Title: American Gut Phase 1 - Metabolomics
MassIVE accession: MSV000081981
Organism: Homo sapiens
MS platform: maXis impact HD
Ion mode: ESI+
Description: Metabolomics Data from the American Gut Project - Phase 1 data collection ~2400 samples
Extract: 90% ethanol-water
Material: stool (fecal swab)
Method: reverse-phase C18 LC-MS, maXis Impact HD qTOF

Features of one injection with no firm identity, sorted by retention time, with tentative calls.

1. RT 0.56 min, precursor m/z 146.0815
85.0274, Intensität 7.20 = C4H5O2+ loss of C2H7NO / 86.0603, Intensität 100.00 = C4H8NO+ loss of C2H4O2 / 99.0407, Intensität 3.31 / 100.0780, Intensität 3.31 / 104.0718, Intensität 14.64 / 118.0848, Intensität 3.31 / 119.9775, Intensität 3.31 / 122.0185, Intensität 3.90 / 128.0707, Intensität 13.82 = C6H10NO2+ loss of H2O / 129.0166, Intensität 4.13 / 146.0786, Intensität 21.02
Identity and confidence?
Likely formula C6H11NO3 ([M+H]+, ion C6H12NO3+). This scan alone may not settle the call.
Ranked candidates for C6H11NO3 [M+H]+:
  0.31 4-acetamidobutanoate, CC(=O)NCCCC(=O)O
  0.69 other

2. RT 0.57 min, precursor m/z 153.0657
108.0430, Intensität 0.69 / 116.0736, Intensität 1.56 / 121.0668, Intensität 0.83 / 129.1048, Intensität 1.01 / 130.0894, Intensität 1.07 / 131.0609, Intensität 0.94 / 135.9283, Intensität 0.59 / 136.0387, Intensität 15.33 = C7H6NO2+ loss of NH3 / 137.0584, Intensität 0.97 / 150.9679, Intensität 0.97 / 153.0656, Intensität 100.00 = precursor
What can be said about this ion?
[M+H]+ of C7H8N2O2; best candidate, uncertain: N1-Methyl-4-pyridone-3-carboxamide, Cn1ccc(=O)c(C(N)=O)c1.
Ranked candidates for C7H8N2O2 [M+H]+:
  0.61 N1-Methyl-4-pyridone-3-carboxamide, Cn1ccc(=O)c(C(N)=O)c1
  0.15 2-(3-methyl-5-oxopyrrol-2-ylidene)acetamide, CC1=CC(=O)NC1=CC(N)=O
  0.24 other

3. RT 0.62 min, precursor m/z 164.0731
85.0256, Intensität 5.58 / 87.0442, Intensität 5.36 = C4H7O2+ loss of C2H7NS / 90.0367, Intensität 6.25 = C3H8NS+ loss of C3H6O2 / 98.9885, Intensität 6.48 / 100.0753, Intensität 5.13 = C5H10NO+ loss of CH4OS / 103.0380, Intensität 10.94 / 108.0495, Intensität 7.81 / 117.0005, Intensität 3.79 / 119.0149, Intensität 6.03 / 132.1393, Intensität 4.02 / 147.0475, Intensität 100.00 = C6H11O2S+ loss of NH3 / 149.0424, Intensität 6.03 / 164.0732, Intensität 25.44 = precursor
What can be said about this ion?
Tentative composition C6H14NO2S+. This scan alone may not settle the call.

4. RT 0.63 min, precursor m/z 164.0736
85.0261, Intensität 6.55 / 102.9805, Intensität 5.95 / 124.0821, Intensität 5.75 / 143.9979, Intensität 4.96 / 147.0472, Intensität 100.00 = C6H11O2S+ loss of NH3 / 148.0487, Intensität 5.75 / 149.0050, Intensität 5.36 / 164.0715, Intensität 31.15
What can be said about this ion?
Tentative composition C6H14NO2S+.

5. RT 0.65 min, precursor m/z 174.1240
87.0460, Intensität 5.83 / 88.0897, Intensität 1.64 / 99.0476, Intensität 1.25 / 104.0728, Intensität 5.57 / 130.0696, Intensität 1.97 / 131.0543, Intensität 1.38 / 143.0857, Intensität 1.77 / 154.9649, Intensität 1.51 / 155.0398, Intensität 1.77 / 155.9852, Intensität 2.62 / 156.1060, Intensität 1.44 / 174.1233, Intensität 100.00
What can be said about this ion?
Tentative composition C7H16N3O2+. The call may need more than this one scan.

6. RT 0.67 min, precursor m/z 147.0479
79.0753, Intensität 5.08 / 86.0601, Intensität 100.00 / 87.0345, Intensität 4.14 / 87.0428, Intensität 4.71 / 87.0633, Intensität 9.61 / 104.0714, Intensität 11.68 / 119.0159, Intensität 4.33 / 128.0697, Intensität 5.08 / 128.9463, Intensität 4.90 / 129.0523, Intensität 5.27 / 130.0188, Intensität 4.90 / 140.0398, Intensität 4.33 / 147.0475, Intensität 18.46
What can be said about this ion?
By mass alone: 86.0601 C4H8NO+. No formula scored well. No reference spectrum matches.

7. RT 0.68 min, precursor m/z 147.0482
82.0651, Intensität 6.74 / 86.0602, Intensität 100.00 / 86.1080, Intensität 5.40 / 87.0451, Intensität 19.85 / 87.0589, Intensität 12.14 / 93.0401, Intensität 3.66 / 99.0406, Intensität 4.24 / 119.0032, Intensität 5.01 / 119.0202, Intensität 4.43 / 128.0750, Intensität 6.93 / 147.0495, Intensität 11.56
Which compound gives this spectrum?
No formula scored well. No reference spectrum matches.

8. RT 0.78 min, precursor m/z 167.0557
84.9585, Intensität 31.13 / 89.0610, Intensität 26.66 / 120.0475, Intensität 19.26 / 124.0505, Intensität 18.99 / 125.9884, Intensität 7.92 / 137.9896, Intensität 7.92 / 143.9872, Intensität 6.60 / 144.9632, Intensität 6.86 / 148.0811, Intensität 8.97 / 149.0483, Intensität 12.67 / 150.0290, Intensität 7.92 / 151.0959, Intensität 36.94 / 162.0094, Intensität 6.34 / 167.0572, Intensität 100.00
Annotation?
Ion formula C6H7N4O2+; adduct and structure open. This scan alone may not settle the call.

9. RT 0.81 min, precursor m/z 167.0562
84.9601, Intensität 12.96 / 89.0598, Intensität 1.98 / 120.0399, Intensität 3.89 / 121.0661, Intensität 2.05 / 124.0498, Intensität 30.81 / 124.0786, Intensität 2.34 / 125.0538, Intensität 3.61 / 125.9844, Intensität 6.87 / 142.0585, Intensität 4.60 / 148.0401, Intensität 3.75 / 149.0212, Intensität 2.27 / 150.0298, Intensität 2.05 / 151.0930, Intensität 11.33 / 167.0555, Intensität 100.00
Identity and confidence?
Ion formula C6H7N4O2+; adduct and structure open. This scan alone may not settle the call.

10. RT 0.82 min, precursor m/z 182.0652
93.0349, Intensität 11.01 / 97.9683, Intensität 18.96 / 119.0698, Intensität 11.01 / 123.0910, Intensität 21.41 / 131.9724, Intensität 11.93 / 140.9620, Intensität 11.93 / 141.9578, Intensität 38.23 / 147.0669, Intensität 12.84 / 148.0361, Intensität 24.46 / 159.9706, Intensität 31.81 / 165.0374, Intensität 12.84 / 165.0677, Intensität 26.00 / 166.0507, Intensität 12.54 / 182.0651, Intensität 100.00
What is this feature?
Mass differences fit NH3 to 165.0374. By mass alone: 119.0698 C5H11O3+. No formula scored well. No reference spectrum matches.

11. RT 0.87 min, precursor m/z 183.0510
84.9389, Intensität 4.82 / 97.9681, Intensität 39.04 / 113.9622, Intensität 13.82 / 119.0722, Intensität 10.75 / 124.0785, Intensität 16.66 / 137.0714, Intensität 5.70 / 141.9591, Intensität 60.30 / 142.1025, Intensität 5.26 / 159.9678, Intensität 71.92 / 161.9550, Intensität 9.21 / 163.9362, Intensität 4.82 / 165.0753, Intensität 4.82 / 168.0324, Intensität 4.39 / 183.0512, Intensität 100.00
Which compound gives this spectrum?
Likely inorganic or metal-containing ion.

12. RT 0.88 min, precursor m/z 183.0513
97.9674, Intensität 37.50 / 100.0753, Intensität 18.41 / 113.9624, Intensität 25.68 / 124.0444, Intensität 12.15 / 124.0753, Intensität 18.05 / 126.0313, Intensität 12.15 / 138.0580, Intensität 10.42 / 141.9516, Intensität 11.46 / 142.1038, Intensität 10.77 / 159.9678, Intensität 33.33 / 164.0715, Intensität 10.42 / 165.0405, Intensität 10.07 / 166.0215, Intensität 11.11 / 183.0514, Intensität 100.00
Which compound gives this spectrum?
Likely formula C6H6N4O3 ([M+H]+, ion C6H7N4O3+).

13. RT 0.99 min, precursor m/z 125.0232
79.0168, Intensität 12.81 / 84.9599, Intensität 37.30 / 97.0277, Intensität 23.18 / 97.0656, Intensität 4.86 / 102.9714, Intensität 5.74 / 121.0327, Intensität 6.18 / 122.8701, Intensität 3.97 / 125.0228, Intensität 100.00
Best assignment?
Tentative composition C6H5O3+.

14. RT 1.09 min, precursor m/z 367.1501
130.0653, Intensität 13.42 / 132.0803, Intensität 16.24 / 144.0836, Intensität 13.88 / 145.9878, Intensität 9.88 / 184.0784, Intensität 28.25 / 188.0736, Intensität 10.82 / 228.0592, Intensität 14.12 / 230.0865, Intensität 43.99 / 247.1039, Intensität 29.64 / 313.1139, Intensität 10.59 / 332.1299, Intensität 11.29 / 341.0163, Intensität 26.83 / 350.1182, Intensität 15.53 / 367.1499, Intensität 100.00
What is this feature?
Possibly a dimer of the ion at 184.0784. By mass alone: 132.0803 C9H10N+, 130.0653 C9H8N+. No formula scored well. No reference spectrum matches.

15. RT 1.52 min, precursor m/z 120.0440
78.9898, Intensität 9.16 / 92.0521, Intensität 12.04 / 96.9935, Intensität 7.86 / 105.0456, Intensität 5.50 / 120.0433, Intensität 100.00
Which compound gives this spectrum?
Ion formula C7H6NO+; adduct and structure open. This scan alone may not settle the call.

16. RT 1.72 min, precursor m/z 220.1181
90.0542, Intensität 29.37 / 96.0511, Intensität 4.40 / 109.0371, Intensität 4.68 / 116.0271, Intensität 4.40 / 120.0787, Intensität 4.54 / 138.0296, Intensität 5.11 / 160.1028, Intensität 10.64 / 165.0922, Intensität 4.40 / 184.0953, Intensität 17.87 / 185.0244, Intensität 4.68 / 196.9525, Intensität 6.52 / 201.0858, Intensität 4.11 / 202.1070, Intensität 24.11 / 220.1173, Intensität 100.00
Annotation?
Tentatively pantothenic acid, CC(C)(CO)C(O)C(=O)NCCC(=O)O or a related isomer (C9H17NO5, [M+H]+).

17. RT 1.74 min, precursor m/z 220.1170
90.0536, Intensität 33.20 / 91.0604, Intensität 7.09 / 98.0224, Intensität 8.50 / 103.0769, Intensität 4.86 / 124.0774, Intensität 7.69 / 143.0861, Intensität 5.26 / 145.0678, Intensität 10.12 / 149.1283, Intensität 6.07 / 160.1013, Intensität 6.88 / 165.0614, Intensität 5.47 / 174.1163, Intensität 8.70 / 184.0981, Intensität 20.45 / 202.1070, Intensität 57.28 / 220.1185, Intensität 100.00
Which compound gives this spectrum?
Ion formula C9H18NO5+; adduct and structure open. This scan alone may not settle the call.

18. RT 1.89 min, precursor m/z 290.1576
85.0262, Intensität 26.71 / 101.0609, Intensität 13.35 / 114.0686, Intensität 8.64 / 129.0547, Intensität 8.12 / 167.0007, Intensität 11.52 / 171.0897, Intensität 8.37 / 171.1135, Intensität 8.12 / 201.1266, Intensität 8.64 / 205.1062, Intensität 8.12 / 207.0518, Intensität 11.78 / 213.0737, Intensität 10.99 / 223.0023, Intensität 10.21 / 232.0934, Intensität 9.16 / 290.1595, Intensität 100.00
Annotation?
Tentative composition C13H24NO6+. This scan alone may not settle the call.

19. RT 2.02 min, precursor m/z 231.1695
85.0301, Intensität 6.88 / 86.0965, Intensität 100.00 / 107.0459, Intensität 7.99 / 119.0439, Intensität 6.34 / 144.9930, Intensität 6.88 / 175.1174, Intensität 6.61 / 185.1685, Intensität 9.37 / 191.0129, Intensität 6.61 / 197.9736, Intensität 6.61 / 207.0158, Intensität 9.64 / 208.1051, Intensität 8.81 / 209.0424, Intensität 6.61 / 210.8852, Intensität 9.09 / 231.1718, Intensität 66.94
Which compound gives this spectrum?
By mass alone: 86.0965 C5H12N+. Tentative formulas, best first: C11H23N2O3+ (28% of fragment height). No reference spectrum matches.

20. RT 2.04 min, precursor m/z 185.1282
100.0759, Intensität 7.26 = C5H10NO+ loss of C4H7NO / 113.9603, Intensität 2.73 / 125.1081, Intensität 15.14 = C7H13N2+ loss of C2H4O2 / 126.0909, Intensität 82.03 = C7H12NO+ loss of C2H5NO / 127.0936, Intensität 6.36 / 141.0029, Intensität 3.33 / 142.9593, Intensität 2.73 / 143.1174, Intensität 12.82 = C7H15N2O+ loss of C2H2O / 159.9721, Intensität 3.33 / 161.9429, Intensität 3.73 / 162.0802, Intensität 4.14 / 167.1139, Intensität 3.03 / 181.9525, Intensität 3.33 / 185.1287, Intensität 100.00 = precursor
Which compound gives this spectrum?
Likely formula C9H16N2O2 ([M+H]+, ion C9H17N2O2+). This scan alone may not settle the call.
Ranked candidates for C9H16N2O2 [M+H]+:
  0.40 N-[3-(2-oxopyrrolidin-1-yl)propyl]acetamide, CC(=O)NCCCN1CCCC1=O
  0.60 other

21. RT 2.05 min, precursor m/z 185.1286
98.0604, Intensität 3.70 = C5H8NO+ loss of C4H9NO / 100.0748, Intensität 2.94 = C5H10NO+ loss of C4H7NO / 125.1084, Intensität 19.35 / 126.0914, Intensität 69.29 = C7H12NO+ loss of C2H5NO / 127.0938, Intensität 5.00 / 143.1171, Intensität 16.38 = C7H15N2O+ loss of C2H2O / 167.1193, Intensität 2.60 / 185.1282, Intensität 100.00 = precursor
Annotation?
Likely formula C9H16N2O2 ([M+H]+, ion C9H17N2O2+).
Ranked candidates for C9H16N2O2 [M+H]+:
  0.44 N-[3-(2-oxopyrrolidin-1-yl)propyl]acetamide, CC(=O)NCCCN1CCCC1=O
  0.56 other

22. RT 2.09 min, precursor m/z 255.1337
84.0810, Intensität 7.20 = C5H10N+ / 96.0813, Intensität 4.78 = C6H10N+ / 120.0792, Intensität 3.86 / 122.0595, Intensität 3.29 / 133.0879, Intensität 4.04 / 148.1120, Intensität 49.05 = C10H14N+ / 149.1149, Intensität 11.23 / 158.0939, Intensität 7.90 / 175.1229, Intensität 100.00 = C11H15N2+ loss of CH4O4 / 176.1064, Intensität 11.54 = C11H14NO+ loss of CH5NO3 / 176.1237, Intensität 9.34 / 219.1129, Intensität 9.48 = C12H15N2O2+ loss of 2 H2O / 237.1229, Intensität 20.80 = C12H17N2O3+ loss of H2O / 238.1258, Intensität 4.17
What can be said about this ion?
[M+H]+ of C12H18N2O4; best candidate, uncertain: pyrraline, NC(CCCCn1c(C=O)ccc1CO)C(=O)O. Class: Carboxylic acids and derivatives.
Ranked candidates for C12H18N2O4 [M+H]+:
  0.68 pyrraline, NC(CCCCn1c(C=O)ccc1CO)C(=O)O
  0.04 NC(CCCCc1cc(CO)[nH]c1C=O)C(=O)O
  0.28 other

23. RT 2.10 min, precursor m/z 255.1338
82.0654, Intensität 14.38 = C5H8N+ / 85.0831, Intensität 6.20 / 128.0679, Intensität 8.27 / 132.0785, Intensität 8.37 / 133.0859, Intensität 7.55 = C6H13O3+ / 148.1126, Intensität 60.40 = C10H14N+ / 159.1005, Intensität 8.69 = C8H15O3+ loss of C4H4N2O / 163.1270, Intensität 6.72 / 165.1395, Intensität 7.34 / 175.1223, Intensität 100.00 = C11H15N2+ loss of CH4O4 / 176.1056, Intensität 25.12 = C11H14NO+ loss of CH5NO3 / 192.1037, Intensität 6.00 / 219.1091, Intensität 18.92 / 237.1246, Intensität 17.58
Best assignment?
[M+H]+ of C12H18N2O4; best candidate, uncertain: pyrraline, NC(CCCCn1c(C=O)ccc1CO)C(=O)O.
Ranked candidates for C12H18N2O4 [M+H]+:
  0.61 pyrraline, NC(CCCCn1c(C=O)ccc1CO)C(=O)O
  0.03 NCCCCC(C(=O)O)n1c(C=O)ccc1CO (in silico)
  0.36 other

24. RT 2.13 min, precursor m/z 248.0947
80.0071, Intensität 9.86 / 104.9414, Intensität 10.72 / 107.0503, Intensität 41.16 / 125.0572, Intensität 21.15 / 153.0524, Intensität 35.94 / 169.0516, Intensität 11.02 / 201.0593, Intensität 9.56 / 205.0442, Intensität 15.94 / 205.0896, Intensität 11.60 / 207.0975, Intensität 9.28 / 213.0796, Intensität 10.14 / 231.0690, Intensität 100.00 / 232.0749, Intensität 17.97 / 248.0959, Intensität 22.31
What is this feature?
Mass differences fit NH3 to 231.0690, HNCO to 205.0896. No formula scored well. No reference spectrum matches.

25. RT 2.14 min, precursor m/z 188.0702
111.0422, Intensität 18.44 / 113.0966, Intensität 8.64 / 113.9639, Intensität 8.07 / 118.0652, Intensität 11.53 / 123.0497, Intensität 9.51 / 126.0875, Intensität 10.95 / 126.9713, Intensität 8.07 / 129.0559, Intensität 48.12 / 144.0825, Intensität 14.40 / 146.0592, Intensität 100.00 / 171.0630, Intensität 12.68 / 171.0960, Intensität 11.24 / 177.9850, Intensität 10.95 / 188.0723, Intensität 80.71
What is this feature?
Mass differences fit C2H2O to 146.0592. By mass alone: 118.0652 C8H8N+, 113.0966 C7H13O+. No formula scored well. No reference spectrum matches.

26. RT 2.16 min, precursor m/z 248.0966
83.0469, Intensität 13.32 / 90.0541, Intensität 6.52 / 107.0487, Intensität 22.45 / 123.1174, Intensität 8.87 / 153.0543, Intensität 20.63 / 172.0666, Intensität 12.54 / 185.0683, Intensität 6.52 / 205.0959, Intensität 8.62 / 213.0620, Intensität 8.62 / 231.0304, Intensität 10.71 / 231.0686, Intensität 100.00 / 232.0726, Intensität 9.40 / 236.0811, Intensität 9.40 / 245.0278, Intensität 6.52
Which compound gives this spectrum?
Mass differences fit NH3 to 231.0686. By mass alone: 123.1174 C9H15+. No formula scored well. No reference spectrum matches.

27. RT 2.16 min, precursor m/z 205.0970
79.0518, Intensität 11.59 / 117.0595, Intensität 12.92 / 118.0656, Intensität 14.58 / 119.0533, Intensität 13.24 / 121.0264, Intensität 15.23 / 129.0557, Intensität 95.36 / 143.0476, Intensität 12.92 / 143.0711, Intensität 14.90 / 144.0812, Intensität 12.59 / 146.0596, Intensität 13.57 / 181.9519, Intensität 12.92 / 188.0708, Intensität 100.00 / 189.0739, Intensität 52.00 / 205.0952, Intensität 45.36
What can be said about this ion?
Likely formula C11H12N2O2 ([M+H]+, ion C11H13N2O2+). Some main peaks are unassigned, so the spectrum may be mixed.

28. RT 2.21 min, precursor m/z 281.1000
119.0326, Intensität 7.45 / 120.0632, Intensität 10.63 / 136.0614, Intensität 100.00 = C5H6N5+ / 162.0399, Intensität 59.08 = C6H4N5O+ / 163.0409, Intensität 7.51 / 166.0845, Intensität 4.13 / 235.1137, Intensität 3.05 / 281.0995, Intensität 37.11 = precursor
Identity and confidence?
[M+H]+ of C10H12N6O4; best candidate, uncertain: 3-hydroxy-2-(7H-purin-6-ylcarbamoylamino)butanoic acid, CC(O)C(NC(=O)Nc1ncnc2nc[nH]c12)C(=O)O.
Ranked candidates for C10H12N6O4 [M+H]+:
  0.62 3-hydroxy-2-(7H-purin-6-ylcarbamoylamino)butanoic acid, CC(O)C(NC(=O)Nc1ncnc2nc[nH]c12)C(=O)O
  0.38 other

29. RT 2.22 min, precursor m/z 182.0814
85.0402, Intensität 3.13 / 108.0444, Intensität 37.38 = C6H6NO+ loss of C3H6O2 / 109.0324, Intensität 3.04 / 109.0483, Intensität 3.32 / 135.0822, Intensität 2.75 / 137.0576, Intensität 4.27 / 138.0832, Intensität 3.70 / 140.0718, Intensität 18.51 / 150.0562, Intensität 7.21 / 151.0379, Intensität 2.56 = C8H7O3+ loss of CH5N / 151.0849, Intensität 3.13 / 165.0572, Intensität 2.94 / 167.0718, Intensität 2.66 / 182.0807, Intensität 100.00 = precursor
Identity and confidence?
Likely formula C9H11NO3 ([M+H]+, ion C9H12NO3+). This scan alone may not settle the call.
